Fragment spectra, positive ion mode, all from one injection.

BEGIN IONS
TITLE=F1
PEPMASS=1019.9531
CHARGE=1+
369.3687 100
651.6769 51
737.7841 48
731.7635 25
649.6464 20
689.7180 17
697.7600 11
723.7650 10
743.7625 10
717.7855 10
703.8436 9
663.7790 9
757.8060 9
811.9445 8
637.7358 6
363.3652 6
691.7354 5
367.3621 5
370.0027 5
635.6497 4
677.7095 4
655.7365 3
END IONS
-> Best ion formula, uncertain: C72H123O2+. A better scan would help confirm this. Observed at 29.3 min.

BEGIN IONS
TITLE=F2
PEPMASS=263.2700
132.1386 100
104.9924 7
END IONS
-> Best ion formula, uncertain: C14H35N2O2+. Confidence 0.74. Observed at 29.8 min.
Peak assignments: m/z 132.1386 C7H18NO+

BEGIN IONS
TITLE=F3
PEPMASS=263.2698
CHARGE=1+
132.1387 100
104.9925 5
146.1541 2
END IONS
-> Best ion formula, uncertain: C14H35N2O2+. Confidence 0.74. Observed at 29.6 min.
Peak assignments: m/z 132.1387 C7H18NO+

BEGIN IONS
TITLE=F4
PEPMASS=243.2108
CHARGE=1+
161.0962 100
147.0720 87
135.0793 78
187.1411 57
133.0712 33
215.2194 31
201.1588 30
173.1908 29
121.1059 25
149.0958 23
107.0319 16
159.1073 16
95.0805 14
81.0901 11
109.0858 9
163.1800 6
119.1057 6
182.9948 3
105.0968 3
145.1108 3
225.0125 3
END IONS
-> The ion is C18H27+. A better scan would help confirm this. Much of the strong signal is not assigned to this ion. Observed at 29.3 min.

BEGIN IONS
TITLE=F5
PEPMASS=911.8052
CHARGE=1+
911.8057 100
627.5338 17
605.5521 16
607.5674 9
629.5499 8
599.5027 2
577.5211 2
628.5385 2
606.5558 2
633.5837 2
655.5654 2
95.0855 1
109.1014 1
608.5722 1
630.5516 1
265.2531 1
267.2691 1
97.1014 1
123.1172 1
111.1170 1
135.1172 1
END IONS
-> Likely formula C57H108O6 ([M+Na]+, ion C57H108NaO6+). Confidence 0.87. Observed at 29.6 min.
Peak assignments: m/z 911.8057 C57H108NaO6+ precursor; m/z 655.5654 C41H76NaO4+; m/z 627.5338 C39H72NaO4+; m/z 599.5027 C37H68NaO4+; m/z 577.5211 C37H69O4+; m/z 267.2691 C18H35O+; m/z 265.2531 C18H33O+; m/z 123.1172 C9H15+; m/z 109.1014 C8H13+; m/z 97.1014 C7H13+; m/z 95.0855 C7H11+

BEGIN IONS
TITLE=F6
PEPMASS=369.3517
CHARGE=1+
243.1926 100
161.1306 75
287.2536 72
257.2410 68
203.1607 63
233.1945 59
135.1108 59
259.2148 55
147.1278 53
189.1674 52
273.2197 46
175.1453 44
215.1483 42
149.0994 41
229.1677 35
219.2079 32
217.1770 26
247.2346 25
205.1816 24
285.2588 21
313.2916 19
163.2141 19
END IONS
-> Best ion formula, uncertain: C27H45+. A better scan would help confirm this. Much of the strong signal is not assigned to this ion. Observed at 29.3 min.

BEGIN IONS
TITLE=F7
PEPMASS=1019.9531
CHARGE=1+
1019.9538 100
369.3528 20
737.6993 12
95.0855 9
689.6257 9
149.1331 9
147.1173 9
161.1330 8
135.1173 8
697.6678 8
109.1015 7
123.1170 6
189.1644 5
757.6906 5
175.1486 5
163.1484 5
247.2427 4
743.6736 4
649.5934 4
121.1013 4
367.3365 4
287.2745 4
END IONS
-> Tentatively CC(C)CCCC(C)C1CCC2C3CC=C4CC(CCCCCCCCC=CCCCCCCCC(=O)OC5CCC6(C)C(=CCC7C6CCC6(C)C(C(C)CCCC(C)C)CCC76)C5)CCC4(C)C3CCC12C or a related isomer (C72H122O2, [M+H]+). A better scan would help confirm this. Confidence 0.64. Observed at 29.3 min.
Peak assignments: m/z 1019.9538 C72H123O2+ precursor; m/z 757.6906 C53H89O2+; m/z 743.6736 C52H87O2+; m/z 737.6993 C54H89+; m/z 697.6678 C51H85+; m/z 689.6257 C48H81O2+; m/z 649.5934 C45H77O2+; m/z 369.3528 C27H45+; m/z 367.3365 C27H43+; m/z 287.2745 C21H35+; m/z 247.2427 C18H31+; m/z 189.1644 C14H21+; m/z 175.1486 C13H19+; m/z 163.1484 C12H19+; m/z 161.1330 C12H17+; m/z 149.1331 C11H17+; m/z 147.1173 C11H15+; m/z 135.1173 C10H15+; m/z 123.1170 C9H15+; m/z 121.1013 C9H13+; m/z 109.1015 C8H13+; m/z 95.0855 C7H11+
Ranked candidates for C72H122O2 [M+H]+: CC(C)CCCC(C)C1CCC2C3CC=C4CC(CCCCCCCCC=CCCCCCCCC(=O)OC5CCC6(C)C(=CCC7C6CCC6(C)C(C(C)CCCC(C)C)CCC76)C5)CCC4(C)C3CCC12C: 0.64; other: 0.36

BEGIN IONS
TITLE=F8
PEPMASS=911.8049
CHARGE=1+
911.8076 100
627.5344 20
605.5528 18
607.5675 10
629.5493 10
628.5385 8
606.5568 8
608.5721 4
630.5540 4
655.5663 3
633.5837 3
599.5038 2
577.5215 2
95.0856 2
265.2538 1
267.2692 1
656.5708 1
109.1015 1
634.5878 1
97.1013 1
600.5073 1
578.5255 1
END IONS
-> Likely formula C57H108O6 ([M+Na]+, ion C57H108NaO6+). Likely class: Glycerolipids. Confidence 0.87. Observed at 29.4 min.
Peak assignments: m/z 911.8076 C57H108NaO6+ precursor; m/z 655.5663 C41H76NaO4+; m/z 627.5344 C39H72NaO4+; m/z 605.5528 C39H73O4+; m/z 599.5038 C37H68NaO4+; m/z 577.5215 C37H69O4+; m/z 267.2692 C18H35O+; m/z 265.2538 C18H33O+; m/z 109.1015 C8H13+; m/z 97.1013 C7H13+; m/z 95.0856 C7H11+

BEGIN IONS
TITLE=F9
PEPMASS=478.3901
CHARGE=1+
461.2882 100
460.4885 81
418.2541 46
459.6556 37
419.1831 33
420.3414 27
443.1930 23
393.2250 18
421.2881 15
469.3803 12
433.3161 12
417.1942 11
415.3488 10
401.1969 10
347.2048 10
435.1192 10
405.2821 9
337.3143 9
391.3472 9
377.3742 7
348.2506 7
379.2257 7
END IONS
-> Best ion formula, uncertain: C29H52NO4+. A better scan would help confirm this. Observed at 29.7 min.

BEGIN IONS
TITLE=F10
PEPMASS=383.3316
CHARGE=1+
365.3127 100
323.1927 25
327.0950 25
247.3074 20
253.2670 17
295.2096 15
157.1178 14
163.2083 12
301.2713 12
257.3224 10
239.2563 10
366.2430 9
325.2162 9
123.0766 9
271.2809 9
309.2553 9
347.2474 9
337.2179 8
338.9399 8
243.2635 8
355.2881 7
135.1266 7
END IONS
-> Best ion formula, uncertain: C27H43O+. A better scan would help confirm this. Observed at 29.8 min.

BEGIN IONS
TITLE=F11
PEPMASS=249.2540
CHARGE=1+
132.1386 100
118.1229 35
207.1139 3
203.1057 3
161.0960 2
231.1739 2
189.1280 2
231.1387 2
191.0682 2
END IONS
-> Small ions: 132.1386 C7H18NO+, 118.1229 C6H16NO+. Observed at 30.0 min.

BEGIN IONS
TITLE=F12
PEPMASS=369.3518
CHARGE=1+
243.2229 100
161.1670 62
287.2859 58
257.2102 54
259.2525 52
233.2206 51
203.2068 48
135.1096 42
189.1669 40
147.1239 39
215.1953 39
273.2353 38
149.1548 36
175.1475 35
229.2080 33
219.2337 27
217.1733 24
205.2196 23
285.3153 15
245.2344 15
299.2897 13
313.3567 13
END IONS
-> Best ion formula, uncertain: C27H45+. A better scan would help confirm this. Much of the strong signal is not assigned to this ion. Observed at 29.5 min.

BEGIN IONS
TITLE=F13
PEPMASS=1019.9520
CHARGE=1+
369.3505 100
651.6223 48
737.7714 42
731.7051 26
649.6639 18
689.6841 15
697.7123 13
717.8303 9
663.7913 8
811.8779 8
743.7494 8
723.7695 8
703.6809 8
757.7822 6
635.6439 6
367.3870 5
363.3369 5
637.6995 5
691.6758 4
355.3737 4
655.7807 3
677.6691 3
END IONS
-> Best ion formula, uncertain: C72H123O2+. A better scan would help confirm this. Observed at 29.4 min.

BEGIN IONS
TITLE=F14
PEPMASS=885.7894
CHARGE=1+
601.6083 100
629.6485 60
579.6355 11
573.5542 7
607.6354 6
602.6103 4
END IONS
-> The ion is C55H106NaO6+. A better scan would help confirm this. Observed at 29.6 min.

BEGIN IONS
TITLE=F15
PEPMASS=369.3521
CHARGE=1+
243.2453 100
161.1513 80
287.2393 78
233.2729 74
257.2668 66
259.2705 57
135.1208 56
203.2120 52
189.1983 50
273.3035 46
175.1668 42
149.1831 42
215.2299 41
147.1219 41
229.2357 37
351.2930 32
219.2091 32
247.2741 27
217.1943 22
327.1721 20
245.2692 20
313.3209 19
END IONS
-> Best ion formula, uncertain: C27H45+. A better scan would help confirm this. Much of the strong signal is not assigned to this ion. Observed at 29.8 min.

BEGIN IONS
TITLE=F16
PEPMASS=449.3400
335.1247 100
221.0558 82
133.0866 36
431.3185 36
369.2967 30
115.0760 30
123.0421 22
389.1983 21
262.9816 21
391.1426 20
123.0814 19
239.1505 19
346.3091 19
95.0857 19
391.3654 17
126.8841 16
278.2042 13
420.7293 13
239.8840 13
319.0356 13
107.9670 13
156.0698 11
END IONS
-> Best ion formula, uncertain: C26H45N2O4+. A better scan would help confirm this. Observed at 29.8 min.

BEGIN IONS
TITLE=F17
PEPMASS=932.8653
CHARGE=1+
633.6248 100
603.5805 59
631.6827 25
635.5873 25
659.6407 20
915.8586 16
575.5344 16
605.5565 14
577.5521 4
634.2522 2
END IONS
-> The ion is C59H114NO6+. A better scan would help confirm this. Observed at 29.5 min.

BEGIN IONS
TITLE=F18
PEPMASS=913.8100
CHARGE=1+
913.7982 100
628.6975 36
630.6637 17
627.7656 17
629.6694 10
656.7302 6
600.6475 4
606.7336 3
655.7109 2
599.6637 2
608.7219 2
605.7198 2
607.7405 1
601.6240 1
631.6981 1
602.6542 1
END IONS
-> Best ion formula, uncertain: C57H108NaO6+. What was isolated is the M+2 isotope of that ion. Observed at 29.5 min.

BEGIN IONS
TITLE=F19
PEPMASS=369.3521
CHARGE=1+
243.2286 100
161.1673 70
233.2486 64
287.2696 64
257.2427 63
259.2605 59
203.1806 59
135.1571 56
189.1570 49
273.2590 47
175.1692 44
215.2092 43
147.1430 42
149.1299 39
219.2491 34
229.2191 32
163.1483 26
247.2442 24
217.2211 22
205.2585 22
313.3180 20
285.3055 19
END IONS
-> Best ion formula, uncertain: C27H45+. A better scan would help confirm this. Much of the strong signal is not assigned to this ion. Observed at 29.6 min.

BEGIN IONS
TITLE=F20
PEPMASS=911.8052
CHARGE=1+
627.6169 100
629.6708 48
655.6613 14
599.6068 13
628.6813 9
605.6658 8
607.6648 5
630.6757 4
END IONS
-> The ion is C57H108NaO6+. A better scan would help confirm this. Observed at 29.6 min.

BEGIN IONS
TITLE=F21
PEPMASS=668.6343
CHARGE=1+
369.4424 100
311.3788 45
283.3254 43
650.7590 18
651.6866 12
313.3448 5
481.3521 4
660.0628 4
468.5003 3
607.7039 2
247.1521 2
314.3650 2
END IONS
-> Best ion formula, uncertain: C45H82NO2+. A better scan would help confirm this. Observed at 29.4 min.

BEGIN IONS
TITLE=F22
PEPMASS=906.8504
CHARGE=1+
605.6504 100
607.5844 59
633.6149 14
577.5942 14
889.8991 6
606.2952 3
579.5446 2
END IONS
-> Best ion formula, uncertain: C57H112NO6+. A better scan would help confirm this. Confidence 0.84. Observed at 29.6 min.
Peak assignments: m/z 577.5942 C39H77O2+

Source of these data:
Mass spectrometer: LTQ Velos ETD
Run type: pooled QC
Method: LC-MS/MS lipidomics, positive mode
Study: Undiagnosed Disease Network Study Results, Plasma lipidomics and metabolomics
